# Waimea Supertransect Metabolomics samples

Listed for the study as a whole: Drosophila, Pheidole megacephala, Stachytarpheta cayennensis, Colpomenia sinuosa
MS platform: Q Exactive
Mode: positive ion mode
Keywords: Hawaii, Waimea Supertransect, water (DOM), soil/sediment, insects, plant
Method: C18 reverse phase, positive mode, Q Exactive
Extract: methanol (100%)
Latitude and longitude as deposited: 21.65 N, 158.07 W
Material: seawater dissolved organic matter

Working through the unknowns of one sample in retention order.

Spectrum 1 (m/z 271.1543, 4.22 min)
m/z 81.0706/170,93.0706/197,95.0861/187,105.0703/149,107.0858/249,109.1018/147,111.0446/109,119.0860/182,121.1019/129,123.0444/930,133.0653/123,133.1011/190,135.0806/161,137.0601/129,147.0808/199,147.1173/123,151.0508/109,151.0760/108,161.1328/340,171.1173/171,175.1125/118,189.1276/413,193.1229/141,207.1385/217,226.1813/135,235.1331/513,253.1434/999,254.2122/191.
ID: C14H23O5+; most likely C14H22O5 as [M+H]+. No structure assigned.
Assigned peaks: 235.1331 C14H19O3+; 207.1385 C13H19O2+; 193.1229 C12H17O2+; 189.1276 C13H17O+; 175.1125 C12H15O+; 171.1173 C13H15+; 161.1328 C12H17+; 151.0760 C9H11O2+; 147.1173 C11H15+; 147.0808 C10H11O+; 137.0601 C8H9O2+; 135.0806 C9H11O+; 133.1011 C10H13+; 133.0653 C9H9O+; 123.0444 C7H7O2+; 121.1019 C9H13+; 119.0860 C9H11+; 111.0446 C6H7O2+; 109.1018 C8H13+; 107.0858 C8H11+; 105.0703 C8H9+; 95.0861 C7H11+; 93.0706 C7H9+; 81.0706 C6H9+

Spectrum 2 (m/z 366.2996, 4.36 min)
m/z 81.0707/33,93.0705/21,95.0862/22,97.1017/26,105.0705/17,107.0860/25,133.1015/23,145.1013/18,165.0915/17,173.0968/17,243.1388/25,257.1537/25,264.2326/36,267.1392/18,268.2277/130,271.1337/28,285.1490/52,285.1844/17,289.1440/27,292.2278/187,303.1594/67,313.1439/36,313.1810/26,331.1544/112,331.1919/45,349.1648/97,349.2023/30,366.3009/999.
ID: Best ion formula, uncertain: C22H40NO3+.

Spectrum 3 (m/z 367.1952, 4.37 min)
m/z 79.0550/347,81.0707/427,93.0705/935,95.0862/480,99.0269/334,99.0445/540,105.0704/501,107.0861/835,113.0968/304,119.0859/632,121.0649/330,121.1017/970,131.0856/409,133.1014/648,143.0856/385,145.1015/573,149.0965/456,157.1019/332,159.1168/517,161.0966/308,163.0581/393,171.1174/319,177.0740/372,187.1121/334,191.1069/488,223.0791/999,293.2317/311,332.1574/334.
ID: Best ion formula, uncertain: C20H31O4S+.
Assigned peaks: 223.0791 C12H15O2S+; 191.1069 C12H15O2+; 187.1121 C13H15O+; 177.0740 C11H13S+; 171.1174 C13H15+; 163.0581 C10H11S+; 161.0966 C11H13O+; 159.1168 C12H15+; 157.1019 C12H13+; 149.0965 C10H13O+; 145.1015 C11H13+; 143.0856 C11H11+; 133.1014 C10H13+; 131.0856 C10H11+; 121.1017 C9H13+; 121.0649 C8H9O+; 119.0859 C9H11+; 113.0968 C7H13O+; 107.0861 C8H11+; 105.0704 C8H9+; 99.0445 C5H7O2+; 99.0269 C5H7S+; 95.0862 C7H11+; 93.0705 C7H9+; 81.0707 C6H9+; 79.0550 C6H7+

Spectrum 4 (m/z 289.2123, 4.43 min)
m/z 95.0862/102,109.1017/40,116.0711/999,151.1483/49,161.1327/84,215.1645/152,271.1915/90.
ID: Fragments with one fitting formula: 116.0711 C5H10NO2+, 95.0862 C7H11+. Candidate ion formulas, none certain: C14H29N2O4+ (score 0.46, explains 94%).

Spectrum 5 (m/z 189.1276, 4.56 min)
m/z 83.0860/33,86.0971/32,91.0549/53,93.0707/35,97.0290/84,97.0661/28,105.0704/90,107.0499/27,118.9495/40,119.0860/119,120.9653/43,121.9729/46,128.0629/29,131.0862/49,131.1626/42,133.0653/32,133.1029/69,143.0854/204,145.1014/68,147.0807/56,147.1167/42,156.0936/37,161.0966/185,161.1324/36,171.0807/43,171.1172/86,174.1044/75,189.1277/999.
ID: Precursor loses H2O to 171.1172, C2H4 to 161.0966, C3H6 to 147.0807, C2H6O to 143.0854. Fragments with one fitting formula: 171.1172 C13H15+, 145.1014 C11H13+, 131.0862 C10H11+, 119.0860 C9H11+, 107.0499 C7H7O+, 105.0704 C8H9+, 93.0707 C7H9+, 91.0549 C7H7+, 83.0860 C6H11+. Often a marker: 91.0549 (benzyl or tropylium); isomers are possible.

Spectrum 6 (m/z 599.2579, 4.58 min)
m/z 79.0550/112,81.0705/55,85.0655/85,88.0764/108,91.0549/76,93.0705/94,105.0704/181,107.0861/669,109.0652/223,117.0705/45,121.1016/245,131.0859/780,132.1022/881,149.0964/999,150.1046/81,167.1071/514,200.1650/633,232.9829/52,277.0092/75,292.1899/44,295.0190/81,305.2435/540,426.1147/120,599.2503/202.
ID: Fragments with one fitting formula: 131.0859 C10H11+, 121.1016 C9H13+, 109.0652 C7H9O+, 107.0861 C8H11+, 105.0704 C8H9+, 93.0705 C7H9+, 91.0549 C7H7+, 88.0764 C4H10NO+, 85.0655 C5H9O+, 81.0705 C6H9+, 79.0550 C6H7+.

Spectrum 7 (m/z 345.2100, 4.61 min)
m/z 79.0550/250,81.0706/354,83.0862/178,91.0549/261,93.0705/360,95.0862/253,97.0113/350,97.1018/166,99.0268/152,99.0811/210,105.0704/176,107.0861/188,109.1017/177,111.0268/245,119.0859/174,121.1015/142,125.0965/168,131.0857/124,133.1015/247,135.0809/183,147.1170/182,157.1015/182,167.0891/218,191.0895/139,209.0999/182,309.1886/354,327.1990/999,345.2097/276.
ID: Candidate ion formulas, none certain: C18H33O4S+ (score 0.61, explains 96%). If right, neutral C18H32O4S, [M+H]+. If C18H33O4S+: peaks explained: 327.1990 C18H31O3S+, 309.1886 C18H29O2S+, 167.0891 C10H15S+, 157.1015 C12H13+, 147.1170 C11H15+, 135.0809 C9H11O+, 133.1015 C10H13+, 131.0857 C10H11+, 125.0965 C8H13O+, 121.1015 C9H13+, 119.0859 C9H11+, 111.0268 C6H7S+, 109.1017 C8H13+, 107.0861 C8H11+, 105.0704 C8H9+, 99.0811 C6H11O+, 99.0268 C5H7S+, 97.1018 C7H13+, 97.0113 C5H5S+, 95.0862 C7H11+, 93.0705 C7H9+, 91.0549 C7H7+, 83.0862 C6H11+, 81.0706 C6H9+, 79.0550 C6H7+.

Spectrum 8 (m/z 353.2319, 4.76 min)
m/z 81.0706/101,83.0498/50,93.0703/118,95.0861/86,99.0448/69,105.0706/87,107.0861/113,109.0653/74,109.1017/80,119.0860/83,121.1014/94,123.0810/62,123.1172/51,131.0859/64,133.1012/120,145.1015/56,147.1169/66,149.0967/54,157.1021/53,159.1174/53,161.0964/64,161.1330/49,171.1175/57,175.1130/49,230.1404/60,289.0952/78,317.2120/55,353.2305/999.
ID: Best ion formula, uncertain: C18H34NaO5+. Another ion of the same compound would help confirm this.
Assigned peaks: 353.2305 C18H34NaO5+ precursor; 175.1130 C12H15O+; 171.1175 C13H15+; 161.1330 C12H17+; 161.0964 C11H13O+; 159.1174 C12H15+; 157.1021 C12H13+; 149.0967 C10H13O+; 147.1169 C11H15+; 145.1015 C11H13+; 133.1012 C10H13+; 131.0859 C10H11+; 123.1172 C9H15+; 123.0810 C8H11O+; 121.1014 C9H13+; 119.0860 C9H11+; 109.1017 C8H13+; 109.0653 C7H9O+; 107.0861 C8H11+; 105.0706 C8H9+; 99.0448 C5H7O2+; 95.0861 C7H11+; 93.0703 C7H9+; 83.0498 C5H7O+; 81.0706 C6H9+

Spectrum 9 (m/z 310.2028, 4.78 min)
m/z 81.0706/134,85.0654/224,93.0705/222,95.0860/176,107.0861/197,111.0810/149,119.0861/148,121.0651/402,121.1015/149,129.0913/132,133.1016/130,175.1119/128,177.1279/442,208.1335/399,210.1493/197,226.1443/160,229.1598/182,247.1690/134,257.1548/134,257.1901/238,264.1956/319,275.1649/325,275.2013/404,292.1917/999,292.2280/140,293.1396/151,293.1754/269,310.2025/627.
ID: Best ion formula, uncertain: C17H28NO4+.
Assigned peaks: 310.2025 C17H28NO4+ precursor; 293.1754 C17H25O4+; 292.1917 C17H26NO3+; 275.1649 C17H23O3+; 257.1548 C17H21O2+; 229.1598 C16H21O+; 226.1443 C12H20NO3+; 210.1493 C12H20NO2+; 208.1335 C12H18NO2+; 177.1279 C12H17O+; 175.1119 C12H15O+; 133.1016 C10H13+; 129.0913 C7H13O2+; 121.1015 C9H13+; 121.0651 C8H9O+; 119.0861 C9H11+; 111.0810 C7H11O+; 107.0861 C8H11+; 95.0860 C7H11+; 93.0705 C7H9+; 85.0654 C5H9O+; 81.0706 C6H9+

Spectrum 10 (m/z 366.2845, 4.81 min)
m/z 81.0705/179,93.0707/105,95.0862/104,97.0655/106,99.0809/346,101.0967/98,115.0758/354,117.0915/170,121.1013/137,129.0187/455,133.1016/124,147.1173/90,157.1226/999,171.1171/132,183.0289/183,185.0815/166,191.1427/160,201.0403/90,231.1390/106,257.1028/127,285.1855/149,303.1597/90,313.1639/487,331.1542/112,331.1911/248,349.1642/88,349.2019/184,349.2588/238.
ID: C18H40NO6+; most likely C18H36O6 as [M+NH4]+. No structure assigned.
Assigned peaks: 349.2588 C18H37O6+; 185.0815 C9H13O4+; 171.1171 C13H15+; 157.1226 C9H17O2+; 147.1173 C11H15+; 133.1016 C10H13+; 129.0187 C5H5O4+; 121.1013 C9H13+; 117.0915 C6H13O2+; 115.0758 C6H11O2+; 101.0967 C6H13O+; 99.0809 C6H11O+; 97.0655 C6H9O+; 95.0862 C7H11+; 93.0707 C7H9+; 81.0705 C6H9+

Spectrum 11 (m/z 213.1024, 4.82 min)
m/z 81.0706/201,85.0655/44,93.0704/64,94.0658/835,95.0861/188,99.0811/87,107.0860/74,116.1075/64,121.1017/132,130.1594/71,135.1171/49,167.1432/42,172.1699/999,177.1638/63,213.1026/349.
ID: Best structure, with high confidence: 1,3-Diphenylurea, O=C(Nc1ccccc1)Nc1ccccc1 (C13H12N2O, [M+H]+).

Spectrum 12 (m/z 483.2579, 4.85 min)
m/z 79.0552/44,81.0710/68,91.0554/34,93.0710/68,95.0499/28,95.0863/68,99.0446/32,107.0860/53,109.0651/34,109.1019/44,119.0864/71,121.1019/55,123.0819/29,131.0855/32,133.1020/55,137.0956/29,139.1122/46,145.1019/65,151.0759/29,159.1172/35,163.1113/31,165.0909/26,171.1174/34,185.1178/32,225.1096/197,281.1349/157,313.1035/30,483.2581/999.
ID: The ion is C23H40NaO9+. Another ion of the same compound would help confirm this.
Assigned peaks: 483.2581 C23H40NaO9+ precursor; 185.1178 C10H17O3+; 171.1174 C13H15+; 165.0909 C10H13O2+; 159.1172 C12H15+; 151.0759 C9H11O2+; 145.1019 C11H13+; 139.1122 C9H15O+; 133.1020 C10H13+; 131.0855 C10H11+; 123.0819 C8H11O+; 121.1019 C9H13+; 119.0864 C9H11+; 109.1019 C8H13+; 109.0651 C7H9O+; 107.0860 C8H11+; 99.0446 C5H7O2+; 95.0863 C7H11+; 95.0499 C6H7O+; 93.0710 C7H9+; 91.0554 C7H7+; 81.0710 C6H9+; 79.0552 C6H7+

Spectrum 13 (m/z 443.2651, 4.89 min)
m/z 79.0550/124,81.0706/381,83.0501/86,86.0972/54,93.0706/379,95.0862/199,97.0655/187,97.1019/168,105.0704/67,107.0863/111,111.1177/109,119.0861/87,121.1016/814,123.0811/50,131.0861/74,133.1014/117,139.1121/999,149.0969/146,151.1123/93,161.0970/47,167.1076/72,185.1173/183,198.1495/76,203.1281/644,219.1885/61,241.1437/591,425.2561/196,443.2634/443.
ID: Best ion formula, uncertain: C23H39O8+.
Assigned peaks: 443.2634 C23H39O8+ precursor; 425.2561 C23H37O7+; 241.1437 C13H21O4+; 203.1281 C10H19O4+; 185.1173 C10H17O3+; 167.1076 C10H15O2+; 161.0970 C11H13O+; 151.1123 C10H15O+; 149.0969 C10H13O+; 139.1121 C9H15O+; 133.1014 C10H13+; 131.0861 C10H11+; 123.0811 C8H11O+; 121.1016 C9H13+; 119.0861 C9H11+; 111.1177 C8H15+; 107.0863 C8H11+; 105.0704 C8H9+; 97.1019 C7H13+; 97.0655 C6H9O+; 95.0862 C7H11+; 93.0706 C7H9+; 83.0501 C5H7O+; 81.0706 C6H9+; 79.0550 C6H7+

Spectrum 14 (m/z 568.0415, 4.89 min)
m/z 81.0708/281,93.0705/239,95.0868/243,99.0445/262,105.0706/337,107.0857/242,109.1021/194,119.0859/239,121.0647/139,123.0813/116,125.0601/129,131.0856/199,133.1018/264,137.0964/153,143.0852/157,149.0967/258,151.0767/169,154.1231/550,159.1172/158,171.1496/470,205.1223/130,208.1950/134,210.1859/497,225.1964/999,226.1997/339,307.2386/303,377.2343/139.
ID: Fragments with one fitting formula: 159.1172 C12H15+, 151.0767 C9H11O2+, 149.0967 C10H13O+, 133.1018 C10H13+, 131.0856 C10H11+, 125.0601 C7H9O2+, 123.0813 C8H11O+, 119.0859 C9H11+, 109.1021 C8H13+, 107.0857 C8H11+, 105.0706 C8H9+, 99.0445 C5H7O2+, 93.0705 C7H9+, 81.0708 C6H9+.

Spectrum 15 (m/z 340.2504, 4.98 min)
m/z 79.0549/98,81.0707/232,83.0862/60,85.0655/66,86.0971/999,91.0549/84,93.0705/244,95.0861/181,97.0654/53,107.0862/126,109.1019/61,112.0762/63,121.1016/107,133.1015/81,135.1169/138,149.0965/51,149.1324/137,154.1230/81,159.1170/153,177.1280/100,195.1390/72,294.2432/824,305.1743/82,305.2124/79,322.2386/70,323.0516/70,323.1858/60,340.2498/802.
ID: Fragments with one fitting formula: 135.1169 C10H15+, 133.1015 C10H13+, 121.1016 C9H13+, 112.0762 C6H10NO+, 109.1019 C8H13+, 107.0862 C8H11+, 97.0654 C6H9O+, 95.0861 C7H11+, 93.0705 C7H9+, 91.0549 C7H7+, 86.0971 C5H12N+, 85.0655 C5H9O+, 83.0862 C6H11+, 81.0707 C6H9+, 79.0549 C6H7+. Often a marker: 86.0971 (leucine or isoleucine immonium); isomers are possible.

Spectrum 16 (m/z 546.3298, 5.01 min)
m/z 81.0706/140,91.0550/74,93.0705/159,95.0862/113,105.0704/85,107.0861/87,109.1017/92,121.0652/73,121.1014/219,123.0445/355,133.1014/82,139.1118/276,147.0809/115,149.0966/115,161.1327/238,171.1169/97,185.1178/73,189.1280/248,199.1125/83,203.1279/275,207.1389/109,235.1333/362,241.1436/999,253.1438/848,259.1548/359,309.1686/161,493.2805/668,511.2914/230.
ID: Fragments with one fitting formula: 171.1169 C13H15+, 161.1327 C12H17+, 149.0966 C10H13O+, 133.1014 C10H13+, 123.0445 C7H7O2+, 121.1014 C9H13+, 121.0652 C8H9O+, 109.1017 C8H13+, 107.0861 C8H11+, 105.0704 C8H9+, 95.0862 C7H11+, 93.0705 C7H9+, 91.0550 C7H7+, 81.0706 C6H9+. Candidate ion formulas, none certain: C27H48NO10+ (score 0.18, explains 96%).

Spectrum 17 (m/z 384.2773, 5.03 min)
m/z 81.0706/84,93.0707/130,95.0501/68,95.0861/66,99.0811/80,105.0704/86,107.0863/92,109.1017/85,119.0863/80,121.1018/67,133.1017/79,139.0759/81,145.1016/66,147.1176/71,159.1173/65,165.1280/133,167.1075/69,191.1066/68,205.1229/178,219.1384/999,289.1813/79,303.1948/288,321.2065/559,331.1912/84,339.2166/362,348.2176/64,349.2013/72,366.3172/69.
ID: Fragments with one fitting formula: 165.1280 C11H17O+, 159.1173 C12H15+, 147.1176 C11H15+, 145.1016 C11H13+, 133.1017 C10H13+, 121.1018 C9H13+, 119.0863 C9H11+, 109.1017 C8H13+, 107.0863 C8H11+, 105.0704 C8H9+, 99.0811 C6H11O+, 95.0861 C7H11+, 95.0501 C6H7O+, 93.0707 C7H9+, 81.0706 C6H9+.

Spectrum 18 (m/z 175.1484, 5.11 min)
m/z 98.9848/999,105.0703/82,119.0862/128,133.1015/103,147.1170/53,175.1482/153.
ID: The ion is C13H19+. May be an in-source fragment. Some main peaks are unassigned, so the spectrum may be mixed.

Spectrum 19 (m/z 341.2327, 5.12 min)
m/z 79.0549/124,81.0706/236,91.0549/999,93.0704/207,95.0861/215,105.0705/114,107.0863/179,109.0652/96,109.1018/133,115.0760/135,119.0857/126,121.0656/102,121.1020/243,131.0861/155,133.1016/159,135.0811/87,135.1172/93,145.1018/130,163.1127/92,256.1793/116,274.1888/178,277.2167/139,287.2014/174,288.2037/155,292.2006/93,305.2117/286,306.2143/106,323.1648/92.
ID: Best ion formula, uncertain: C19H33O5+.
Assigned peaks: 305.2117 C19H29O3+; 287.2014 C19H27O2+; 277.2167 C18H29O2+; 163.1127 C11H15O+; 145.1018 C11H13+; 135.1172 C10H15+; 135.0811 C9H11O+; 133.1016 C10H13+; 131.0861 C10H11+; 121.1020 C9H13+; 121.0656 C8H9O+; 119.0857 C9H11+; 115.0760 C6H11O2+; 109.1018 C8H13+; 109.0652 C7H9O+; 107.0863 C8H11+; 105.0705 C8H9+; 95.0861 C7H11+; 93.0704 C7H9+; 91.0549 C7H7+; 81.0706 C6H9+; 79.0549 C6H7+
